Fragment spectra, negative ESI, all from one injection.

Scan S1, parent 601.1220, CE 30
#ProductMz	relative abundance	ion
161.0237	488	C9H5O3-
173.0443	391	C7H9O5-
233.0656	999	C9H13O7-
353.0925	323
ID: Ion C28H25O15-, likely [M-H]- of C28H26O15; structure open. Confidence 0.92. Observed at 295 s.
Chance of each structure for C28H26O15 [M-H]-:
O=C(O)CC(=O)OC1C(OC(=O)C=Cc2ccc(O)c(O)c2)CC(O)(C(=O)O)CC1OC(=O)C=Cc1ccc(O)c(O)c1 (12%)
O=C(O)CC(=O)OC1CC(O)(C(=O)O)CC(OC(=O)C=Cc2ccc(O)c(O)c2)C1OC(=O)C=Cc1ccc(O)c(O)c1 (9%)
COC(=O)C(=O)OC1(C(=O)O)CC(OC(=O)C=Cc2ccc(O)c(O)c2)C(O)C(OC(=O)C=Cc2ccc(O)c(O)c2)C1 (9%)
O=C(O)CC(=O)OC1C(O)CC(OC(=O)C=Cc2ccc(O)c(O)c2)(C(=O)O)CC1OC(=O)C=Cc1ccc(O)c(O)c1 (7%)
none of these (63%)

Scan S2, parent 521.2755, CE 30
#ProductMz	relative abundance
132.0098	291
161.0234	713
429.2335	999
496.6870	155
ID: Composition C28H41O9-; not identified further. A better scan would help confirm this. Much of the strong signal is not assigned to this ion. Observed at 306 s.

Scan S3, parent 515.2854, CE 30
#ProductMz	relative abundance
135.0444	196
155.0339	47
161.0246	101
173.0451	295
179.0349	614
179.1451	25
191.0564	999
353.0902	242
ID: Tentative formulas, best first: C26H43O10- 0.57. If right, neutral C26H44O10, [M-H]-. Assuming C26H43O10-: fragment formulas: 191.0564 C7H11O6-, 179.0349 C9H7O4-, 173.0451 C7H9O5-, 161.0246 C9H5O3-, 155.0339 C7H7O4-, 135.0444 C8H7O2-. The spectrum may be mixed. Observed at 297 s.

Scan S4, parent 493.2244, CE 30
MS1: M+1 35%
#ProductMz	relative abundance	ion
275.1637	326	C17H23O3-
286.8055	107
293.1768	999	C17H25O4-
325.2036	315
ID: Best ion formula, uncertain: C29H33O7-. Confidence 0.54. Observed at 330 s.

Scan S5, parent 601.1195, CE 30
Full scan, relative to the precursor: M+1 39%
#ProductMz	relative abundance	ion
161.0234	500	C9H5O3-
173.0435	291
233.0676	999	C9H13O7-
ID: Ion C28H25O15-, likely [M-H]- of C28H26O15; structure open. Confidence 0.92. Observed at 305 s.
Chance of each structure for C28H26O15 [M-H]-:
O=C(O)CC(=O)OC1C(OC(=O)C=Cc2ccc(O)c(O)c2)CC(O)(C(=O)O)CC1OC(=O)C=Cc1ccc(O)c(O)c1 (12%)
O=C(O)CC(=O)OC1CC(O)(C(=O)O)CC(OC(=O)C=Cc2ccc(O)c(O)c2)C1OC(=O)C=Cc1ccc(O)c(O)c1 (9%)
COC(=O)C(=O)OC1(C(=O)O)CC(OC(=O)C=Cc2ccc(O)c(O)c2)C(O)C(OC(=O)C=Cc2ccc(O)c(O)c2)C1 (9%)
O=C(O)CC(=O)OC1C(O)CC(OC(=O)C=Cc2ccc(O)c(O)c2)(C(=O)O)CC1OC(=O)C=Cc1ccc(O)c(O)c1 (7%)
none of these (63%)

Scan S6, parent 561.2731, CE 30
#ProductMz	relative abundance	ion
161.0236	584	C9H5O3-
161.0424	126
293.1738	569	C17H25O4-
325.2024	999	C18H29O5-
ID: Best ion formula, uncertain: C30H41O10-. A better scan would help confirm this. Confidence 0.78. The spectrum may be mixed. Observed at 315 s.

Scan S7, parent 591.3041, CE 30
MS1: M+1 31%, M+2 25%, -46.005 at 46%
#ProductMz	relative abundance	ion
197.1179	730	C11H17O3-
253.0913	999	C9H17O8-
291.1967	626	C18H27O3-
309.2064	946	C18H29O4-
ID: Best ion formula, uncertain: C28H47O13-. Confidence 0.83. Observed at 296 s.

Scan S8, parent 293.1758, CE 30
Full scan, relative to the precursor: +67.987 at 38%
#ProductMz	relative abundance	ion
205.1235	185	C13H17O2-
218.0963	94
220.1470	741	C14H20O2-•
221.1542	999	C14H21O2-
ID: [M-H]- of C17H26O4; best candidate, uncertain: CC(C)(C)C1=CC(O)(CCC(=O)O)C=C(C(C)(C)C)C1=O. Confidence 0.63. Observed at 290 s.
Chance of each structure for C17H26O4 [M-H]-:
CC(C)(C)C1=CC(O)(CCC(=O)O)C=C(C(C)(C)C)C1=O (63%)
2-(3,5-ditert-butyl-4-hydroxyphenoxy)propanoic acid, CC(Oc1cc(C(C)(C)C)c(O)c(C(C)(C)C)c1)C(=O)O (8%)
3-(3,5-ditert-butyl-4-hydroxyphenoxy)propanoic acid, CC(C)(C)c1cc(OCCC(=O)O)cc(C(C)(C)C)c1O (3%)
none of these (26%)

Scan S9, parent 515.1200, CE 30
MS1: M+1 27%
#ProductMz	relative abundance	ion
135.0454	141	C8H7O2- (*C=Cc1ccc(O)c(O)c1)
137.0247	29
155.0351	47	C7H7O4-
161.0239	42	C9H5O3- (*C(=O)C=Cc1ccc(O)c(O)c1)
173.0450	390	C7H9O5-
179.0347	806	C9H7O4- caffeate
191.0560	999	C7H11O6- quinate
335.0814	32
353.0860	164	C16H17O9-
ID: Likely 3,4-di-O-caffeoylquinic acid, O=C(C=Cc1ccc(O)c(O)c1)OC1CC(O)(C(=O)O)CC(O)C1OC(=O)C=Cc1ccc(O)c(O)c1 (C25H24O12, [M-H]-). Confidence 0.70. Observed at 302 s.
Chance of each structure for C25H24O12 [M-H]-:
3,4-di-O-caffeoylquinic acid, O=C(C=Cc1ccc(O)c(O)c1)OC1CC(O)(C(=O)O)CC(O)C1OC(=O)C=Cc1ccc(O)c(O)c1 (70%)
Isochlorogenic acid A, O=C(C=Cc1ccc(O)c(O)c1)OC1CC(O)(C(=O)O)CC(OC(=O)C=Cc2ccc(O)c(O)c2)C1O (5%)
none of these (25%)

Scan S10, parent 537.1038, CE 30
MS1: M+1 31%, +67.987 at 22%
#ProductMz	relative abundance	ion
173.0479	96
179.0334	147
201.0175	236	C9H6NaO4-
335.0820	97
375.0702	999
ID: [M+Na-2H]- of C25H24O12; best candidate, uncertain: 3,4-di-O-caffeoylquinic acid, O=C(C=Cc1ccc(O)c(O)c1)OC1CC(O)(C(=O)O)CC(O)C1OC(=O)C=Cc1ccc(O)c(O)c1. This ion alone may not settle the call. Confidence 0.68. Observed at 297 s.

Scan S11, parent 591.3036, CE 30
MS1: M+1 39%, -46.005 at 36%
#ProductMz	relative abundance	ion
161.0233	239	C9H5O3-
197.1186	999	C11H17O3-
291.1976	621	C18H27O3-
309.2073	976	C18H29O4-
ID: Best ion formula, uncertain: C28H47O13-. Confidence 0.83. Observed at 285 s.

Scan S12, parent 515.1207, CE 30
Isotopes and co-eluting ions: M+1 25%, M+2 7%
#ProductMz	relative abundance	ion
135.0443	235	C8H7O2- (*C=Cc1ccc(O)c(O)c1)
173.0463	511
179.0338	733	C9H7O4- caffeate
191.0557	999	C7H11O6- quinate
353.0878	292	C16H17O9-
ID: Likely 3,4-di-O-caffeoylquinic acid, O=C(C=Cc1ccc(O)c(O)c1)OC1CC(O)(C(=O)O)CC(O)C1OC(=O)C=Cc1ccc(O)c(O)c1 (C25H24O12, [M-H]-). Confidence 0.70. Observed at 324 s.
Chance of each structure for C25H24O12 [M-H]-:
3,4-di-O-caffeoylquinic acid, O=C(C=Cc1ccc(O)c(O)c1)OC1CC(O)(C(=O)O)CC(O)C1OC(=O)C=Cc1ccc(O)c(O)c1 (70%)
Isochlorogenic acid A, O=C(C=Cc1ccc(O)c(O)c1)OC1CC(O)(C(=O)O)CC(OC(=O)C=Cc2ccc(O)c(O)c2)C1O (5%)
none of these (25%)

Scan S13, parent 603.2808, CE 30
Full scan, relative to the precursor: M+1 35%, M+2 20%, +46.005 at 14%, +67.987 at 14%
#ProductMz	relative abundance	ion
135.0452	84	C8H7O2-
161.0241	870	C9H5O3-
179.0332	175
374.1994	105
603.2830	999	C32H43O11- (precursor)
ID: Best ion formula, uncertain: C32H43O11-. Confidence 0.68. Observed at 292 s.

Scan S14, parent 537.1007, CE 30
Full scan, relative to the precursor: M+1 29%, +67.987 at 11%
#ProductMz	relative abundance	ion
161.0248	111	C9H5O3- (*C(=O)C=Cc1ccc(O)c(O)c1)
179.0353	145	C9H7O4- caffeate
201.0170	307	C9H6NaO4-
335.0760	130
375.0703	999
ID: Likely 3,4-di-O-caffeoylquinic acid, O=C(C=Cc1ccc(O)c(O)c1)OC1CC(O)(C(=O)O)CC(O)C1OC(=O)C=Cc1ccc(O)c(O)c1 (C25H24O12, [M+Na-2H]-). This ion alone may not settle the call. Confidence 0.71. Observed at 295 s.

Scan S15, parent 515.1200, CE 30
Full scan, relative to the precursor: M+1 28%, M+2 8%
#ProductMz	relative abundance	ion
135.0447	204	C8H7O2- (*C=Cc1ccc(O)c(O)c1)
155.0342	31
161.0248	94	C9H5O3- (*C(=O)C=Cc1ccc(O)c(O)c1)
173.0453	511	C7H9O5-
179.0345	916	C9H7O4- caffeate
191.0561	999	C7H11O6- quinate
353.0885	306	C16H17O9-
ID: Likely 3,4-di-O-caffeoylquinic acid, O=C(C=Cc1ccc(O)c(O)c1)OC1CC(O)(C(=O)O)CC(O)C1OC(=O)C=Cc1ccc(O)c(O)c1 (C25H24O12, [M-H]-). Confidence 0.70. Observed at 291 s.
Chance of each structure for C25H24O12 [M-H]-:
3,4-di-O-caffeoylquinic acid, O=C(C=Cc1ccc(O)c(O)c1)OC1CC(O)(C(=O)O)CC(O)C1OC(=O)C=Cc1ccc(O)c(O)c1 (70%)
Isochlorogenic acid A, O=C(C=Cc1ccc(O)c(O)c1)OC1CC(O)(C(=O)O)CC(OC(=O)C=Cc2ccc(O)c(O)c2)C1O (5%)
none of these (25%)

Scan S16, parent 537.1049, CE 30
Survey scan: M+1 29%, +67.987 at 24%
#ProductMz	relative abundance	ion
161.0232	174	C9H5O3-
201.0171	484	C9H6NaO4-
375.0691	999	C16H16NaO9-
ID: [M+Na-2H]- of C25H24O12; best candidate, uncertain: 3,4-di-O-caffeoylquinic acid, O=C(C=Cc1ccc(O)c(O)c1)OC1CC(O)(C(=O)O)CC(O)C1OC(=O)C=Cc1ccc(O)c(O)c1. This ion alone may not settle the call. Confidence 0.64. Observed at 311 s.

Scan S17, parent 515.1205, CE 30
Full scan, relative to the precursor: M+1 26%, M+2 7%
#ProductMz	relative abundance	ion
135.0447	210	C8H7O2- (*C=Cc1ccc(O)c(O)c1)
161.0244	48	C9H5O3- (*C(=O)C=Cc1ccc(O)c(O)c1)
173.0454	411	C7H9O5-
179.0348	799	C9H7O4- caffeate
191.0558	999	C7H11O6- quinate
335.0780	55	C16H15O8-
353.0892	324	C16H17O9-
ID: Likely 3,4-di-O-caffeoylquinic acid, O=C(C=Cc1ccc(O)c(O)c1)OC1CC(O)(C(=O)O)CC(O)C1OC(=O)C=Cc1ccc(O)c(O)c1 (C25H24O12, [M-H]-). Confidence 0.70. Observed at 281 s.
Chance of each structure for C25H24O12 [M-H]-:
3,4-di-O-caffeoylquinic acid, O=C(C=Cc1ccc(O)c(O)c1)OC1CC(O)(C(=O)O)CC(O)C1OC(=O)C=Cc1ccc(O)c(O)c1 (70%)
Isochlorogenic acid A, O=C(C=Cc1ccc(O)c(O)c1)OC1CC(O)(C(=O)O)CC(OC(=O)C=Cc2ccc(O)c(O)c2)C1O (5%)
none of these (25%)

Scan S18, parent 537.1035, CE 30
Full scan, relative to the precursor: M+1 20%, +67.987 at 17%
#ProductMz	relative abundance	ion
135.0421	53
161.0236	100	C9H5O3-
201.0162	180
375.0708	999	C18H15O9-
ID: Best ion formula, uncertain: C27H21O12-. Confidence 0.62. Observed at 285 s.

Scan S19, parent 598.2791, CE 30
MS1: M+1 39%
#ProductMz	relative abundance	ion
128.0341	556	C5H6NO3-
143.0448	999
254.0787	826	C10H12N3O5-
272.0896	902
ID: Best ion formula, uncertain: C28H44N3O9S-. Class: Carboxylic acids and derivatives. Confidence 0.73. Observed at 293 s.

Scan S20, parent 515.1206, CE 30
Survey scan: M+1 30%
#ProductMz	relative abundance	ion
135.0452	340	C8H7O2- (*C=Cc1ccc(O)c(O)c1)
155.0343	53	C7H7O4-
161.0230	63
173.0448	415	C7H9O5-
179.0347	885	C9H7O4- caffeate
191.0556	999	C7H11O6- quinate
353.0869	258	C16H17O9-
ID: Likely 3,4-di-O-caffeoylquinic acid, O=C(C=Cc1ccc(O)c(O)c1)OC1CC(O)(C(=O)O)CC(O)C1OC(=O)C=Cc1ccc(O)c(O)c1 (C25H24O12, [M-H]-). Confidence 0.70. Observed at 302 s.
Chance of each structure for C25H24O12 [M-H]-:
3,4-di-O-caffeoylquinic acid, O=C(C=Cc1ccc(O)c(O)c1)OC1CC(O)(C(=O)O)CC(O)C1OC(=O)C=Cc1ccc(O)c(O)c1 (70%)
Isochlorogenic acid A, O=C(C=Cc1ccc(O)c(O)c1)OC1CC(O)(C(=O)O)CC(OC(=O)C=Cc2ccc(O)c(O)c2)C1O (5%)
none of these (25%)

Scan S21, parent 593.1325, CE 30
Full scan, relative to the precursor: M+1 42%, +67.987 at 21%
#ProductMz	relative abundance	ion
121.0287	824	C7H5O2-
165.0559	284	C9H9O3-
209.0447	999	C10H9O5-
241.0132	190
ID: Ion C30H25O13-, likely [M-H]- of C30H26O13; structure open. A better scan would help confirm this. Confidence 0.87. Observed at 313 s.
Chance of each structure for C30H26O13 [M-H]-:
O=C(O)c1ccc(C(=O)OCCOC(=O)c2ccc(C(=O)OCCOC(=O)c3ccc(C(=O)OCCO)cc3)cc2)cc1 (24%)
none of these (76%)

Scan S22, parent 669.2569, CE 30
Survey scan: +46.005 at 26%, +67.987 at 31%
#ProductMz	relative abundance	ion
157.0259	105	C8H6NaO2-
161.0240	139	C9H5O3-
201.0175	999	C9H6NaO4-
243.0283	150
583.2649	123
ID: Ion C33H42NaO13-, likely [M+Na-2H]- of C33H44O13; structure open. This ion alone may not settle the call. Confidence 0.81. Observed at 288 s.

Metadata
Organism: Ipomoea batatas
MS platform: Shimadzu LCMS-9030
Study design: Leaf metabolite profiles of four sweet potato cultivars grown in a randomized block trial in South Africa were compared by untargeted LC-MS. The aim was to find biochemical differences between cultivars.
Extract: 80% methanol
Strain: Jane
Material: leaves
Method: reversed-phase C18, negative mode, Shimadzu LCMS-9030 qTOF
This injection: number: 3
Data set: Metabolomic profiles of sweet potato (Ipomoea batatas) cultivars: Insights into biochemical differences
